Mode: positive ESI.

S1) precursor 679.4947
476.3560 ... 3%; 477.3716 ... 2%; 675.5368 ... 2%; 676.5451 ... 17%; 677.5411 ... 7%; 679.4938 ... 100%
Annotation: Ion formula probably C38H70NaO8+. What was isolated is the M+2 isotope of that ion. It comes off at 692 s.

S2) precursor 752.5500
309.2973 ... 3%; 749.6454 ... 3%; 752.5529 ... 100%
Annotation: Ion formula probably C41H80NNaO7P+. This scan alone may not settle the call. It comes off at 696 s.

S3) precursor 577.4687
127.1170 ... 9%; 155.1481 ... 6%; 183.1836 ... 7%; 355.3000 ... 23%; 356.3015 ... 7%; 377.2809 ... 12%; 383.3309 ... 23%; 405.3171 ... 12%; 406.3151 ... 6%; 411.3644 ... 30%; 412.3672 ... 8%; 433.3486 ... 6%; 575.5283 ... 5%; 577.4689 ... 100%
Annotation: [M+Na]+ of C36H62N2O2; a weak lead is N-[2-(5-hydroxy-1H-indol-3-yl)ethyl]hexacosanamide, CCCCCCCCCCCCCCCCCCCCCCCCCC(=O)NCCc1c[nH]c2ccc(O)cc12 or something close to it. This ion alone may not settle the call. It comes off at 698 s.

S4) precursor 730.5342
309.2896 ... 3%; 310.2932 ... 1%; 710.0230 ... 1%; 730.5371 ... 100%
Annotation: Ion formula probably C40H77NO8P+. This scan alone may not settle the call. It comes off at 700 s.

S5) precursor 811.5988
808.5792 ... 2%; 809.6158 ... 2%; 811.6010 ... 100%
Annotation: Ion formula probably C44H86NNaO8P+. What was isolated is the M+1 isotope of that ion. It comes off at 717 s.

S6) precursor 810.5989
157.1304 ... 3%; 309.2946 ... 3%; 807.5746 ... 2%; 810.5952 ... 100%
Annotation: Ion formula probably C46H85NO8P+. It comes off at 720 s.

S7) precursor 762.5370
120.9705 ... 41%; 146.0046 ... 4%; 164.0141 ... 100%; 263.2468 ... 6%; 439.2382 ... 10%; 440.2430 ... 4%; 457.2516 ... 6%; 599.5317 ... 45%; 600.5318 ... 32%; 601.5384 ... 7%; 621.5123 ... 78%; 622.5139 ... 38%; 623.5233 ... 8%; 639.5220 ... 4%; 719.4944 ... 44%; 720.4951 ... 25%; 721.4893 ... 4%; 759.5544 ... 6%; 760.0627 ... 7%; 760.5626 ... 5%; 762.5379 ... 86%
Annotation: Losses from the precursor: C2H8NO4P to 621.5123. Ion formula probably C42H78NNaO7P+. It comes off at 729 s.

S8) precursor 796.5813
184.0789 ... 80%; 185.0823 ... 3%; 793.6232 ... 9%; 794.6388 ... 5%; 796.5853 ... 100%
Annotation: Ion formula probably C45H83NO8P+. It comes off at 742 s.

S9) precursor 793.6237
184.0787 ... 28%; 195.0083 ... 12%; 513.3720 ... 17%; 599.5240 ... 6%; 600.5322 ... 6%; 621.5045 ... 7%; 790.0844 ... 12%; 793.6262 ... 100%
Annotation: Ion formula probably C46H86N2O6P+. It comes off at 747 s.

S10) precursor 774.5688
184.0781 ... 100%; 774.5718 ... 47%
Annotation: Ion formula probably C42H81NO9P+. It comes off at 748 s.

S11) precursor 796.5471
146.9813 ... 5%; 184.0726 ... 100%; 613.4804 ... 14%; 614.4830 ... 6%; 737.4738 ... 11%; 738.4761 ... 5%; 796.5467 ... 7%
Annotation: Losses from the precursor: C3H9N to 737.4738. Fragments: 737.4738 C39H71NaO9P+, 146.9813 C2H5NaO4P+. Ion formula probably C42H80NNaO9P+. It comes off at 791 s.

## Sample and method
Source given for the study: food metagenome
Instrument: maXis
This injection: method: C18 reverse phase UHPLC, ESI positive, Bruker maXis impact HD; setting: solid material, frozen; material: PowerBar; extract: ethanol-water (19:1); food category: food_source_complex
Data set: GFOP - Food - Beverage - Data set 1
Tags: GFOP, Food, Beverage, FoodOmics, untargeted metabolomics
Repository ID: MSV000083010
